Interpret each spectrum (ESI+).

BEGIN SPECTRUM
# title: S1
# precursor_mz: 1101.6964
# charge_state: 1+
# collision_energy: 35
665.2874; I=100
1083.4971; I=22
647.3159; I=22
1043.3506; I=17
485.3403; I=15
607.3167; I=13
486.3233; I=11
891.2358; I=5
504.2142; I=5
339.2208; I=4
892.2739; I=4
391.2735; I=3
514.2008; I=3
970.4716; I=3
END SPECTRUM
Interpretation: [M+H]+ of C60H92N8O11; a weak lead is Aureobasidin A, CCC(C)C1NC(=O)C2CCCN2C(=O)C(Cc2ccccc2)N(C)C(=O)C(Cc2ccccc2)NC(=O)C(C(C)C)N(C)C(=O)C(C(C)CC)OC(=O)C(C(C)(C)O)N(C)C(=O)C(CC(C)C)NC(=O)C(C(C)C)N(C)C1=O or something close to it. (p = 0.56). tR 41.7 min.
Candidates for C60H92N8O11 [M+H]+, with the chance of each: 0.56 Aureobasidin A, CCC(C)C1NC(=O)C2CCCN2C(=O)C(Cc2ccccc2)N(C)C(=O)C(Cc2ccccc2)NC(=O)C(C(C)C)N(C)C(=O)C(C(C)CC)OC(=O)C(C(C)(C)O)N(C)C(=O)C(CC(C)C)NC(=O)C(C(C)C)N(C)C1=O | 0.44 none of these

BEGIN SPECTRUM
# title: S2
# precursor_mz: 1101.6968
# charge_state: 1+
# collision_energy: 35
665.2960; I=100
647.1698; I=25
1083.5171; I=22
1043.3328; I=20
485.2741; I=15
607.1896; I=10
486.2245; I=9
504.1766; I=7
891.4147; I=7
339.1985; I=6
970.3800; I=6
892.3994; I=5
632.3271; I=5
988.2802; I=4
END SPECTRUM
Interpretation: [M+H]+ of C60H92N8O11; a weak lead is Aureobasidin A, CCC(C)C1NC(=O)C2CCCN2C(=O)C(Cc2ccccc2)N(C)C(=O)C(Cc2ccccc2)NC(=O)C(C(C)C)N(C)C(=O)C(C(C)CC)OC(=O)C(C(C)(C)O)N(C)C(=O)C(CC(C)C)NC(=O)C(C(C)C)N(C)C1=O or something close to it. This scan alone may not settle the call. (p = 0.52). tR 42.1 min.
Candidates for C60H92N8O11 [M+H]+, with the chance of each: 0.52 Aureobasidin A, CCC(C)C1NC(=O)C2CCCN2C(=O)C(Cc2ccccc2)N(C)C(=O)C(Cc2ccccc2)NC(=O)C(C(C)C)N(C)C(=O)C(C(C)CC)OC(=O)C(C(C)(C)O)N(C)C(=O)C(CC(C)C)NC(=O)C(C(C)C)N(C)C1=O | 0.09 CCC(C)C1OC(=O)C(C(C)(C)O)N(C)C(=O)C(CC(C)C)NC(=O)C(C(C)C)N(C)C(=O)C(CC(C)C)NC(=O)C2CCCN2C(=O)C(Cc2ccccc2)N(C)C(=O)C(Cc2ccccc2)NC(=O)C(C(C)C)N(C)C1=O | 0.04 CCC(C)C1NC(=O)C2CCCN2C(=O)C(Cc2ccccc2)N(C)C(=O)C(Cc2ccccc2)NC(=O)C(C(C)C)N(C)C(=O)C(C(C)CC)OC(=O)C(C(O)CC)N(C)C(=O)C(CC(C)C)NC(=O)C(C(C)C)N(C)C1=O | 0.03 CCC(C)C1N=C(O)C2CCCN2C(=O)C(C(O)c2ccccc2)N(C)C(=O)C(Cc2ccccc2)N=C(O)C(C(C)C)N(C)C(=O)C(C(C)CC)OC(=O)C(C(C)C)N(C)C(=O)C(CC(C)C)N=C(O)C(C(C)C)N(C)C1=O | 0.03 CCC(C)C1NC(=O)C2CCCN2C(=O)C(Cc2ccccc2)N(C)C(=O)C(Cc2ccccc2)NC(=O)C(C(C)C)N(C)C(=O)C(C(C)CC)OC(=O)C(C(C)CO)N(C)C(=O)C(CC(C)C)NC(=O)C(C(C)C)N(C)C1=O | 0.29 none of these

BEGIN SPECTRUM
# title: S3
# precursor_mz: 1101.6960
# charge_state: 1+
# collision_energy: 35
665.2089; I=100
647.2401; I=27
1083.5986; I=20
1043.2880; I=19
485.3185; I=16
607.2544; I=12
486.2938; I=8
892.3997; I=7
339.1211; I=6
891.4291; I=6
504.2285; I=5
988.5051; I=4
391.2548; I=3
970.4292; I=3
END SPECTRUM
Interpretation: [M+H]+ of C60H92N8O11; a weak lead is Aureobasidin A, CCC(C)C1NC(=O)C2CCCN2C(=O)C(Cc2ccccc2)N(C)C(=O)C(Cc2ccccc2)NC(=O)C(C(C)C)N(C)C(=O)C(C(C)CC)OC(=O)C(C(C)(C)O)N(C)C(=O)C(CC(C)C)NC(=O)C(C(C)C)N(C)C1=O or something close to it. (p = 0.56). tR 41.9 min.
Candidates for C60H92N8O11 [M+H]+, with the chance of each: 0.56 Aureobasidin A, CCC(C)C1NC(=O)C2CCCN2C(=O)C(Cc2ccccc2)N(C)C(=O)C(Cc2ccccc2)NC(=O)C(C(C)C)N(C)C(=O)C(C(C)CC)OC(=O)C(C(C)(C)O)N(C)C(=O)C(CC(C)C)NC(=O)C(C(C)C)N(C)C1=O | 0.44 none of these

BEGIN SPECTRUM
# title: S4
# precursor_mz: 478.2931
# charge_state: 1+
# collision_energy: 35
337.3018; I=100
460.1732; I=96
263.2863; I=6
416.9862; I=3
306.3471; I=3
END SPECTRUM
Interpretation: Ion formula probably C23H45NO7P+. This scan alone may not settle the call. (p = 0.84). tR 40.7 min.

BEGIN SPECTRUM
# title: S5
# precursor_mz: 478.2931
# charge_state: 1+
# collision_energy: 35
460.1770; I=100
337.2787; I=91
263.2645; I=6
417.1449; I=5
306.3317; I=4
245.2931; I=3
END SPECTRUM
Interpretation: Ion formula probably C23H45NO7P+. This scan alone may not settle the call. Some main peaks are unassigned, so the spectrum may be mixed. tR 40.6 min.

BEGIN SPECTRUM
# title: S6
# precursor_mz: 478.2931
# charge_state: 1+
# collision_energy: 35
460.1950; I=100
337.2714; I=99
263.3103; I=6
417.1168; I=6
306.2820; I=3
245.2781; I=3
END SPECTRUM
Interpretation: Ion formula probably C23H45NO7P+. Some main peaks are unassigned, so the spectrum may be mixed. tR 40.6 min.

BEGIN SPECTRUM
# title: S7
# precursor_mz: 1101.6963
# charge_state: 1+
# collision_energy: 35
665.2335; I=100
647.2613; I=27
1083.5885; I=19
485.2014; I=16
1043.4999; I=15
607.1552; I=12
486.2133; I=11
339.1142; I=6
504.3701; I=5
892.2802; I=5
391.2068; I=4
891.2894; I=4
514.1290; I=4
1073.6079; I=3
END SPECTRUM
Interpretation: [M+H]+ of C60H92N8O11; a weak lead is Aureobasidin A, CCC(C)C1NC(=O)C2CCCN2C(=O)C(Cc2ccccc2)N(C)C(=O)C(Cc2ccccc2)NC(=O)C(C(C)C)N(C)C(=O)C(C(C)CC)OC(=O)C(C(C)(C)O)N(C)C(=O)C(CC(C)C)NC(=O)C(C(C)C)N(C)C1=O or something close to it. This scan alone may not settle the call. (p = 0.52). tR 42.0 min.
Fragment ions: 665.2335 C30H33N8O10+ | 607.1552 C26H23N8O10+
Candidates for C60H92N8O11 [M+H]+, with the chance of each: 0.52 Aureobasidin A, CCC(C)C1NC(=O)C2CCCN2C(=O)C(Cc2ccccc2)N(C)C(=O)C(Cc2ccccc2)NC(=O)C(C(C)C)N(C)C(=O)C(C(C)CC)OC(=O)C(C(C)(C)O)N(C)C(=O)C(CC(C)C)NC(=O)C(C(C)C)N(C)C1=O | 0.03 CCC(C)C1OC(=O)C(C(C)(C)O)N(C)C(=O)C(CC(C)C)NC(=O)C(C(C)C)N(C)C(=O)C(CC(C)C)NC(=O)C2CCCN2C(=O)C(Cc2ccccc2)N(C)C(=O)C(Cc2ccccc2)NC(=O)C(C(C)C)N(C)C1=O | 0.45 none of these

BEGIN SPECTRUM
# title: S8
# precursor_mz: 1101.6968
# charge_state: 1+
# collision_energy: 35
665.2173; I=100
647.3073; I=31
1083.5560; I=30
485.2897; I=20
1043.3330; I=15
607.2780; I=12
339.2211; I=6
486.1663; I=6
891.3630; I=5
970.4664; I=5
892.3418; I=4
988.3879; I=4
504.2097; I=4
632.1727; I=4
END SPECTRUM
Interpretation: [M+H]+ of C60H92N8O11; a weak lead is Aureobasidin A, CCC(C)C1NC(=O)C2CCCN2C(=O)C(Cc2ccccc2)N(C)C(=O)C(Cc2ccccc2)NC(=O)C(C(C)C)N(C)C(=O)C(C(C)CC)OC(=O)C(C(C)(C)O)N(C)C(=O)C(CC(C)C)NC(=O)C(C(C)C)N(C)C1=O or something close to it. (p = 0.56). tR 40.5 min.
Fragment ions: 665.2173 C31H33N6O11+

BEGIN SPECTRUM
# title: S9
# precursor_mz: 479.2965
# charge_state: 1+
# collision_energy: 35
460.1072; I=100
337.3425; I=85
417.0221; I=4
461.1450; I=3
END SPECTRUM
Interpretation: Ion formula probably C23H45NO7P+. The selected precursor is its M+1 isotope peak. tR 40.6 min.

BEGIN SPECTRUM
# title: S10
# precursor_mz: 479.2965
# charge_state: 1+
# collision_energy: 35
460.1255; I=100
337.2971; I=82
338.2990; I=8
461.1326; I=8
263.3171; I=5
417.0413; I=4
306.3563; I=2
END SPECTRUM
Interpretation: Ion formula probably C23H45NO7P+. The selected precursor is its M+1 isotope peak. tR 40.6 min.

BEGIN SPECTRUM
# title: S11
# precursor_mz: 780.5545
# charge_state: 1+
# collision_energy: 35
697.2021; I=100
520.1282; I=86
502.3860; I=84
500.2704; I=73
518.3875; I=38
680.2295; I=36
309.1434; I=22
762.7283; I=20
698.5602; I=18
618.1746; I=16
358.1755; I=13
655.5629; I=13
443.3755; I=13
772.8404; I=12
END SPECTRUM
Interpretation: Ion formula probably C44H79NO8P+. Some main peaks are unassigned, so the spectrum may be mixed. tR 41.6 min.

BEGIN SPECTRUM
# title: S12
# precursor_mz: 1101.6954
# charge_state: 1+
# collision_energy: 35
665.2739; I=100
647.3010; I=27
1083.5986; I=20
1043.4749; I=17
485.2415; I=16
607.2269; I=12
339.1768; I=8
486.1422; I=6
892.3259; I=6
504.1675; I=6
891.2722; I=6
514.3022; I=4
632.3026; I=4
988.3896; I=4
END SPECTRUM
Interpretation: [M+H]+ of C60H92N8O11; a weak lead is Aureobasidin A, CCC(C)C1NC(=O)C2CCCN2C(=O)C(Cc2ccccc2)N(C)C(=O)C(Cc2ccccc2)NC(=O)C(C(C)C)N(C)C(=O)C(C(C)CC)OC(=O)C(C(C)(C)O)N(C)C(=O)C(CC(C)C)NC(=O)C(C(C)C)N(C)C1=O or something close to it. This scan alone may not settle the call. (p = 0.52). tR 42.0 min.
Candidates for C60H92N8O11 [M+H]+, with the chance of each: 0.52 Aureobasidin A, CCC(C)C1NC(=O)C2CCCN2C(=O)C(Cc2ccccc2)N(C)C(=O)C(Cc2ccccc2)NC(=O)C(C(C)C)N(C)C(=O)C(C(C)CC)OC(=O)C(C(C)(C)O)N(C)C(=O)C(CC(C)C)NC(=O)C(C(C)C)N(C)C1=O | 0.03 CCC(C)C1OC(=O)C(C(C)(C)O)N(C)C(=O)C(CC(C)C)NC(=O)C(C(C)C)N(C)C(=O)C(CC(C)C)NC(=O)C2CCCN2C(=O)C(Cc2ccccc2)N(C)C(=O)C(Cc2ccccc2)NC(=O)C(C(C)C)N(C)C1=O | 0.45 none of these

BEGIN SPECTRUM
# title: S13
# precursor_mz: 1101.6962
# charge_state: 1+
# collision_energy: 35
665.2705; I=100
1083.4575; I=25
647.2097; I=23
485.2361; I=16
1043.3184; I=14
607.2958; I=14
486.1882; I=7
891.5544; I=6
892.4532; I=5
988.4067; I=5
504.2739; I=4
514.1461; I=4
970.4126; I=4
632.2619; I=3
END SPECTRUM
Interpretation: [M+H]+ of C60H92N8O11; a weak lead is Aureobasidin A, CCC(C)C1NC(=O)C2CCCN2C(=O)C(Cc2ccccc2)N(C)C(=O)C(Cc2ccccc2)NC(=O)C(C(C)C)N(C)C(=O)C(C(C)CC)OC(=O)C(C(C)(C)O)N(C)C(=O)C(CC(C)C)NC(=O)C(C(C)C)N(C)C1=O or something close to it. (p = 0.65). tR 40.8 min.
Fragment ions: 647.2097 C31H31N6O10+
Candidates for C60H92N8O11 [M+H]+, with the chance of each: 0.32 Aureobasidin A, CCC(C)C1NC(=O)C2CCCN2C(=O)C(Cc2ccccc2)N(C)C(=O)C(Cc2ccccc2)NC(=O)C(C(C)C)N(C)C(=O)C(C(C)CC)OC(=O)C(C(C)(C)O)N(C)C(=O)C(CC(C)C)NC(=O)C(C(C)C)N(C)C1=O | 0.04 CCC(C)C1OC(=O)C(C(C)(C)O)N(C)C(=O)C(CC(C)C)NC(=O)C(C(C)C)N(C)C(=O)C(CC(C)C)NC(=O)C2CCCN2C(=O)C(Cc2ccccc2)N(C)C(=O)C(Cc2ccccc2)NC(=O)C(C(C)C)N(C)C1=O | 0.64 none of these

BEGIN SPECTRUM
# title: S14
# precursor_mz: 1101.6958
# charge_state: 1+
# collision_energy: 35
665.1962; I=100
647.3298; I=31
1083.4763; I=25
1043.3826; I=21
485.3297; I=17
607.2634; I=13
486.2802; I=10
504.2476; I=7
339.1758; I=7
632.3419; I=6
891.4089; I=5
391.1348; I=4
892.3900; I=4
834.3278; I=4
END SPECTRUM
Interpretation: [M+H]+ of C60H92N8O11; a weak lead is Aureobasidin A, CCC(C)C1NC(=O)C2CCCN2C(=O)C(Cc2ccccc2)N(C)C(=O)C(Cc2ccccc2)NC(=O)C(C(C)C)N(C)C(=O)C(C(C)CC)OC(=O)C(C(C)(C)O)N(C)C(=O)C(CC(C)C)NC(=O)C(C(C)C)N(C)C1=O or something close to it. This scan alone may not settle the call. (p = 0.52). tR 41.9 min.
Fragment ions: 665.1962 C29H29N8O11+
Candidates for C60H92N8O11 [M+H]+, with the chance of each: 0.52 Aureobasidin A, CCC(C)C1NC(=O)C2CCCN2C(=O)C(Cc2ccccc2)N(C)C(=O)C(Cc2ccccc2)NC(=O)C(C(C)C)N(C)C(=O)C(C(C)CC)OC(=O)C(C(C)(C)O)N(C)C(=O)C(CC(C)C)NC(=O)C(C(C)C)N(C)C1=O | 0.03 CCC(C)C1OC(=O)C(C(C)(C)O)N(C)C(=O)C(CC(C)C)NC(=O)C(C(C)C)N(C)C(=O)C(CC(C)C)NC(=O)C2CCCN2C(=O)C(Cc2ccccc2)N(C)C(=O)C(Cc2ccccc2)NC(=O)C(C(C)C)N(C)C1=O | 0.45 none of these

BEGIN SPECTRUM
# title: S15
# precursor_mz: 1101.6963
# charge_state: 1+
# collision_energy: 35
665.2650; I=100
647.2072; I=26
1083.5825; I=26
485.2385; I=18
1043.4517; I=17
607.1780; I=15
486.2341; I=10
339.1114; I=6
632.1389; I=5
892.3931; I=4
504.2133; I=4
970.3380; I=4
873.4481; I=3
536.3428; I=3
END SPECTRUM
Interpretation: [M+H]+ of C60H92N8O11; a weak lead is Aureobasidin A, CCC(C)C1NC(=O)C2CCCN2C(=O)C(Cc2ccccc2)N(C)C(=O)C(Cc2ccccc2)NC(=O)C(C(C)C)N(C)C(=O)C(C(C)CC)OC(=O)C(C(C)(C)O)N(C)C(=O)C(CC(C)C)NC(=O)C(C(C)C)N(C)C1=O or something close to it. (p = 0.52). tR 41.1 min.
Fragment ions: 647.2072 C31H31N6O10+ | 607.1780 C28H27N6O10+
Candidates for C60H92N8O11 [M+H]+, with the chance of each: 0.32 Aureobasidin A, CCC(C)C1NC(=O)C2CCCN2C(=O)C(Cc2ccccc2)N(C)C(=O)C(Cc2ccccc2)NC(=O)C(C(C)C)N(C)C(=O)C(C(C)CC)OC(=O)C(C(C)(C)O)N(C)C(=O)C(CC(C)C)NC(=O)C(C(C)C)N(C)C1=O | 0.68 none of these

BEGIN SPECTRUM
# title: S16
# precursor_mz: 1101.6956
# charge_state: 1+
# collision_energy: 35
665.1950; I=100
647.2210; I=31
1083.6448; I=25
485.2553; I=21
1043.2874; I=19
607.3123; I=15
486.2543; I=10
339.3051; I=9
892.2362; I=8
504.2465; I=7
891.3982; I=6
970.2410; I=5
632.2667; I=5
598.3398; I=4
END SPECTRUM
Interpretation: [M+H]+ of C60H92N8O11; a weak lead is Aureobasidin A, CCC(C)C1NC(=O)C2CCCN2C(=O)C(Cc2ccccc2)N(C)C(=O)C(Cc2ccccc2)NC(=O)C(C(C)C)N(C)C(=O)C(C(C)CC)OC(=O)C(C(C)(C)O)N(C)C(=O)C(CC(C)C)NC(=O)C(C(C)C)N(C)C1=O or something close to it. (p = 0.62). tR 41.5 min.
Fragment ions: 665.1950 C29H29N8O11+ | 339.3051 C25H39+
Candidates for C60H92N8O11 [M+H]+, with the chance of each: 0.62 Aureobasidin A, CCC(C)C1NC(=O)C2CCCN2C(=O)C(Cc2ccccc2)N(C)C(=O)C(Cc2ccccc2)NC(=O)C(C(C)C)N(C)C(=O)C(C(C)CC)OC(=O)C(C(C)(C)O)N(C)C(=O)C(CC(C)C)NC(=O)C(C(C)C)N(C)C1=O | 0.38 none of these

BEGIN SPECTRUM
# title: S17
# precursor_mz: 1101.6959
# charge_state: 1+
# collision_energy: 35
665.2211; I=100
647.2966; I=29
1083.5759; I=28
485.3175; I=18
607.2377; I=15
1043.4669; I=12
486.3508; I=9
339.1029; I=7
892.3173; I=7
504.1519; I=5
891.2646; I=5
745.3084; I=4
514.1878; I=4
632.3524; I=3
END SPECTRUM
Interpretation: [M+H]+ of C60H92N8O11; a weak lead is Aureobasidin A, CCC(C)C1NC(=O)C2CCCN2C(=O)C(Cc2ccccc2)N(C)C(=O)C(Cc2ccccc2)NC(=O)C(C(C)C)N(C)C(=O)C(C(C)CC)OC(=O)C(C(C)(C)O)N(C)C(=O)C(CC(C)C)NC(=O)C(C(C)C)N(C)C1=O or something close to it. (p = 0.56). tR 42.0 min.
Fragment ions: 665.2211 C31H33N6O11+
Candidates for C60H92N8O11 [M+H]+, with the chance of each: 0.56 Aureobasidin A, CCC(C)C1NC(=O)C2CCCN2C(=O)C(Cc2ccccc2)N(C)C(=O)C(Cc2ccccc2)NC(=O)C(C(C)C)N(C)C(=O)C(C(C)CC)OC(=O)C(C(C)(C)O)N(C)C(=O)C(CC(C)C)NC(=O)C(C(C)C)N(C)C1=O | 0.04 CCC(C)C1OC(=O)C(C(C)(C)O)N(C)C(=O)C(CC(C)C)NC(=O)C(C(C)C)N(C)C(=O)C(CC(C)C)NC(=O)C2CCCN2C(=O)C(Cc2ccccc2)N(C)C(=O)C(Cc2ccccc2)NC(=O)C(C(C)C)N(C)C1=O | 0.40 none of these

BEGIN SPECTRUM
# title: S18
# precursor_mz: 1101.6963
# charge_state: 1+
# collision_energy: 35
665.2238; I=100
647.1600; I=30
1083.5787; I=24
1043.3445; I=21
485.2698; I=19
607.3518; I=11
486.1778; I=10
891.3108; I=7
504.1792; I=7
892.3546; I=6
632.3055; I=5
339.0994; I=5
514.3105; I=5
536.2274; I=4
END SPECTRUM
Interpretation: [M+H]+ of C60H92N8O11; a weak lead is Aureobasidin A, CCC(C)C1NC(=O)C2CCCN2C(=O)C(Cc2ccccc2)N(C)C(=O)C(Cc2ccccc2)NC(=O)C(C(C)C)N(C)C(=O)C(C(C)CC)OC(=O)C(C(C)(C)O)N(C)C(=O)C(CC(C)C)NC(=O)C(C(C)C)N(C)C1=O or something close to it. (p = 0.51). tR 41.8 min.
Fragment ions: 665.2238 C31H33N6O11+

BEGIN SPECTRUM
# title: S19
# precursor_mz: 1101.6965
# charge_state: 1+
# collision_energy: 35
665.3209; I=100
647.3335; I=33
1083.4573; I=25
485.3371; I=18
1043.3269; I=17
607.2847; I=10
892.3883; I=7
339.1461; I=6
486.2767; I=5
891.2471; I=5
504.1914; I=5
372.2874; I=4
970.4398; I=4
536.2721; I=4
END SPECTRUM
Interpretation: [M+H]+ of C60H92N8O11; a weak lead is Aureobasidin A, CCC(C)C1NC(=O)C2CCCN2C(=O)C(Cc2ccccc2)N(C)C(=O)C(Cc2ccccc2)NC(=O)C(C(C)C)N(C)C(=O)C(C(C)CC)OC(=O)C(C(C)(C)O)N(C)C(=O)C(CC(C)C)NC(=O)C(C(C)C)N(C)C1=O or something close to it. (p = 0.56). tR 41.5 min.
Candidates for C60H92N8O11 [M+H]+, with the chance of each: 0.56 Aureobasidin A, CCC(C)C1NC(=O)C2CCCN2C(=O)C(Cc2ccccc2)N(C)C(=O)C(Cc2ccccc2)NC(=O)C(C(C)C)N(C)C(=O)C(C(C)CC)OC(=O)C(C(C)(C)O)N(C)C(=O)C(CC(C)C)NC(=O)C(C(C)C)N(C)C1=O | 0.44 none of these

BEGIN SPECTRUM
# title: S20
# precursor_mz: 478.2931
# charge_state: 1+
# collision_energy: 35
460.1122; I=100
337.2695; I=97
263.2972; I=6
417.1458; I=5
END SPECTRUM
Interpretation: Ion formula probably C23H45NO7P+. This scan alone may not settle the call. Some main peaks are unassigned, so the spectrum may be mixed. tR 40.6 min.

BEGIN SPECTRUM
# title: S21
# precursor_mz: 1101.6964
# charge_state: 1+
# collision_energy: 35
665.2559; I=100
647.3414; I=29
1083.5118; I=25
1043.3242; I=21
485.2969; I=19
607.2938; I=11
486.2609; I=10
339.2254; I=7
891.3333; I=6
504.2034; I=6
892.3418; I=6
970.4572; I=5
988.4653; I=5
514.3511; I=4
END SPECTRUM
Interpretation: [M+H]+ of C60H92N8O11; a weak lead is Aureobasidin A, CCC(C)C1NC(=O)C2CCCN2C(=O)C(Cc2ccccc2)N(C)C(=O)C(Cc2ccccc2)NC(=O)C(C(C)C)N(C)C(=O)C(C(C)CC)OC(=O)C(C(C)(C)O)N(C)C(=O)C(CC(C)C)NC(=O)C(C(C)C)N(C)C1=O or something close to it. (p = 0.56). tR 40.8 min.
Fragment ions: 665.2559 C32H37N6O10+
Candidates for C60H92N8O11 [M+H]+, with the chance of each: 0.56 Aureobasidin A, CCC(C)C1NC(=O)C2CCCN2C(=O)C(Cc2ccccc2)N(C)C(=O)C(Cc2ccccc2)NC(=O)C(C(C)C)N(C)C(=O)C(C(C)CC)OC(=O)C(C(C)(C)O)N(C)C(=O)C(CC(C)C)NC(=O)C(C(C)C)N(C)C1=O | 0.44 none of these

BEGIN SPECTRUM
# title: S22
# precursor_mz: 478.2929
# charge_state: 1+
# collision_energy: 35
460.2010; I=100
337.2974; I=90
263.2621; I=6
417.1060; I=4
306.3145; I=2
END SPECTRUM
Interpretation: Ion formula probably C23H45NO7P+. This scan alone may not settle the call. Some main peaks are unassigned, so the spectrum may be mixed. tR 40.5 min.

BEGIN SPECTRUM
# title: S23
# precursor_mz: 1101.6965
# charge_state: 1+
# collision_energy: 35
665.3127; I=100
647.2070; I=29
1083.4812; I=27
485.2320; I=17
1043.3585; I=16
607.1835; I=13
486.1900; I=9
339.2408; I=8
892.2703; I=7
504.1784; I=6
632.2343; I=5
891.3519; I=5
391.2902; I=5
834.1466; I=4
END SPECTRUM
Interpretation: [M+H]+ of C60H92N8O11; a weak lead is Aureobasidin A, CCC(C)C1NC(=O)C2CCCN2C(=O)C(Cc2ccccc2)N(C)C(=O)C(Cc2ccccc2)NC(=O)C(C(C)C)N(C)C(=O)C(C(C)CC)OC(=O)C(C(C)(C)O)N(C)C(=O)C(CC(C)C)NC(=O)C(C(C)C)N(C)C1=O or something close to it. This scan alone may not settle the call. (p = 0.52). tR 41.8 min.
Fragment ions: 647.2070 C31H31N6O10+ | 607.1835 C28H27N6O10+
Candidates for C60H92N8O11 [M+H]+, with the chance of each: 0.52 Aureobasidin A, CCC(C)C1NC(=O)C2CCCN2C(=O)C(Cc2ccccc2)N(C)C(=O)C(Cc2ccccc2)NC(=O)C(C(C)C)N(C)C(=O)C(C(C)CC)OC(=O)C(C(C)(C)O)N(C)C(=O)C(CC(C)C)NC(=O)C(C(C)C)N(C)C1=O | 0.03 CCC(C)C1OC(=O)C(C(C)(C)O)N(C)C(=O)C(CC(C)C)NC(=O)C(C(C)C)N(C)C(=O)C(CC(C)C)NC(=O)C2CCCN2C(=O)C(Cc2ccccc2)N(C)C(=O)C(Cc2ccccc2)NC(=O)C(C(C)C)N(C)C1=O | 0.45 none of these

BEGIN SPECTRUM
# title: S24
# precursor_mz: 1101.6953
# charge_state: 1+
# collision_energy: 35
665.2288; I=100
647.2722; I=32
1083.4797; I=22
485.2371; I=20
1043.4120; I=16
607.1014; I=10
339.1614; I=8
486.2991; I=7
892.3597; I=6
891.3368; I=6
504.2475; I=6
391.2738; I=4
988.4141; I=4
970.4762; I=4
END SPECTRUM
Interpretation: [M+H]+ of C60H92N8O11; a weak lead is Aureobasidin A, CCC(C)C1NC(=O)C2CCCN2C(=O)C(Cc2ccccc2)N(C)C(=O)C(Cc2ccccc2)NC(=O)C(C(C)C)N(C)C(=O)C(C(C)CC)OC(=O)C(C(C)(C)O)N(C)C(=O)C(CC(C)C)NC(=O)C(C(C)C)N(C)C1=O or something close to it. (p = 0.56). tR 40.7 min.
Fragment ions: 665.2288 C30H33N8O10+
Candidates for C60H92N8O11 [M+H]+, with the chance of each: 0.56 Aureobasidin A, CCC(C)C1NC(=O)C2CCCN2C(=O)C(Cc2ccccc2)N(C)C(=O)C(Cc2ccccc2)NC(=O)C(C(C)C)N(C)C(=O)C(C(C)CC)OC(=O)C(C(C)(C)O)N(C)C(=O)C(CC(C)C)NC(=O)C(C(C)C)N(C)C1=O | 0.44 none of these

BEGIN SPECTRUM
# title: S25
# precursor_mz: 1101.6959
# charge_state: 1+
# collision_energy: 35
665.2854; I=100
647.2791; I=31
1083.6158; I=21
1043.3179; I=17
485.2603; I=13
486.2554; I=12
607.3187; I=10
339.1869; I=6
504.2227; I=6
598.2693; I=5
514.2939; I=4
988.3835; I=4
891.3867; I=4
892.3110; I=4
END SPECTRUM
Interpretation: [M+H]+ of C60H92N8O11; a weak lead is Aureobasidin A, CCC(C)C1NC(=O)C2CCCN2C(=O)C(Cc2ccccc2)N(C)C(=O)C(Cc2ccccc2)NC(=O)C(C(C)C)N(C)C(=O)C(C(C)CC)OC(=O)C(C(C)(C)O)N(C)C(=O)C(CC(C)C)NC(=O)C(C(C)C)N(C)C1=O or something close to it. (p = 0.52). tR 41.0 min.
Candidates for C60H92N8O11 [M+H]+, with the chance of each: 0.32 Aureobasidin A, CCC(C)C1NC(=O)C2CCCN2C(=O)C(Cc2ccccc2)N(C)C(=O)C(Cc2ccccc2)NC(=O)C(C(C)C)N(C)C(=O)C(C(C)CC)OC(=O)C(C(C)(C)O)N(C)C(=O)C(CC(C)C)NC(=O)C(C(C)C)N(C)C1=O | 0.68 none of these

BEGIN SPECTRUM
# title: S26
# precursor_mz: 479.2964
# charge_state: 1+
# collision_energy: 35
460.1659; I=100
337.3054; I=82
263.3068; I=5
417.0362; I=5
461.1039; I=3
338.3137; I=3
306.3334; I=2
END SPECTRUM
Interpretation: Ion formula probably C23H45NO7P+. The selected precursor is its M+1 isotope peak. tR 40.5 min.

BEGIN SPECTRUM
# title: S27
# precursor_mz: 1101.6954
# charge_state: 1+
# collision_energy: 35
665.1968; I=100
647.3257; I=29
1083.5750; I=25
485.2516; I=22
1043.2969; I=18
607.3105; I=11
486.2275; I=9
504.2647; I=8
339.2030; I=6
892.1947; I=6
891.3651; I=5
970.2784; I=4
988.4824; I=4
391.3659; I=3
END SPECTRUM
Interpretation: [M+H]+ of C60H92N8O11; a weak lead is Aureobasidin A, CCC(C)C1NC(=O)C2CCCN2C(=O)C(Cc2ccccc2)N(C)C(=O)C(Cc2ccccc2)NC(=O)C(C(C)C)N(C)C(=O)C(C(C)CC)OC(=O)C(C(C)(C)O)N(C)C(=O)C(CC(C)C)NC(=O)C(C(C)C)N(C)C1=O or something close to it. This scan alone may not settle the call. (p = 0.52). tR 41.9 min.
Fragment ions: 665.1968 C29H29N8O11+
Candidates for C60H92N8O11 [M+H]+, with the chance of each: 0.52 Aureobasidin A, CCC(C)C1NC(=O)C2CCCN2C(=O)C(Cc2ccccc2)N(C)C(=O)C(Cc2ccccc2)NC(=O)C(C(C)C)N(C)C(=O)C(C(C)CC)OC(=O)C(C(C)(C)O)N(C)C(=O)C(CC(C)C)NC(=O)C(C(C)C)N(C)C1=O | 0.03 CCC(C)C1OC(=O)C(C(C)(C)O)N(C)C(=O)C(CC(C)C)NC(=O)C(C(C)C)N(C)C(=O)C(CC(C)C)NC(=O)C2CCCN2C(=O)C(Cc2ccccc2)N(C)C(=O)C(Cc2ccccc2)NC(=O)C(C(C)C)N(C)C1=O | 0.45 none of these

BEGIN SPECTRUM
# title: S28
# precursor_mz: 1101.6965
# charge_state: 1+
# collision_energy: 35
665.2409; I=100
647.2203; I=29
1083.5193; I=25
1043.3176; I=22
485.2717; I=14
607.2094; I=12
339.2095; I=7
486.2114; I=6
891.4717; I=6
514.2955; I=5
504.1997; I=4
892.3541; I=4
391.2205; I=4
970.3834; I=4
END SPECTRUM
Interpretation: [M+H]+ of C60H92N8O11; a weak lead is Aureobasidin A, CCC(C)C1NC(=O)C2CCCN2C(=O)C(Cc2ccccc2)N(C)C(=O)C(Cc2ccccc2)NC(=O)C(C(C)C)N(C)C(=O)C(C(C)CC)OC(=O)C(C(C)(C)O)N(C)C(=O)C(CC(C)C)NC(=O)C(C(C)C)N(C)C1=O or something close to it. (p = 0.56). tR 41.6 min.
Fragment ions: 665.2409 C33H37N4O11+
Candidates for C60H92N8O11 [M+H]+, with the chance of each: 0.56 Aureobasidin A, CCC(C)C1NC(=O)C2CCCN2C(=O)C(Cc2ccccc2)N(C)C(=O)C(Cc2ccccc2)NC(=O)C(C(C)C)N(C)C(=O)C(C(C)CC)OC(=O)C(C(C)(C)O)N(C)C(=O)C(CC(C)C)NC(=O)C(C(C)C)N(C)C1=O | 0.44 none of these

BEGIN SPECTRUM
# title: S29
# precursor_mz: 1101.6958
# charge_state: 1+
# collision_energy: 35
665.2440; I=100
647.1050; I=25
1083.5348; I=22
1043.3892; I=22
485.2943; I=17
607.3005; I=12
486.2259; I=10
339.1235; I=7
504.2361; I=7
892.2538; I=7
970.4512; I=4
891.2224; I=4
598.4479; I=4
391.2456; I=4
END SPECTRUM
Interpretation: [M+H]+ of C60H92N8O11; a weak lead is Aureobasidin A, CCC(C)C1NC(=O)C2CCCN2C(=O)C(Cc2ccccc2)N(C)C(=O)C(Cc2ccccc2)NC(=O)C(C(C)C)N(C)C(=O)C(C(C)CC)OC(=O)C(C(C)(C)O)N(C)C(=O)C(CC(C)C)NC(=O)C(C(C)C)N(C)C1=O or something close to it. (p = 0.52). tR 41.7 min.
Fragment ions: 665.2440 C33H37N4O11+
Candidates for C60H92N8O11 [M+H]+, with the chance of each: 0.38 Aureobasidin A, CCC(C)C1NC(=O)C2CCCN2C(=O)C(Cc2ccccc2)N(C)C(=O)C(Cc2ccccc2)NC(=O)C(C(C)C)N(C)C(=O)C(C(C)CC)OC(=O)C(C(C)(C)O)N(C)C(=O)C(CC(C)C)NC(=O)C(C(C)C)N(C)C1=O | 0.62 none of these

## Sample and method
Study organism: Spinacia oleracea
Instrument: LTQ-FT (Thermo Fisher Scientific)
Run details: treatment: no film; tissue: leaf; cultivar: Wasesaradaakari
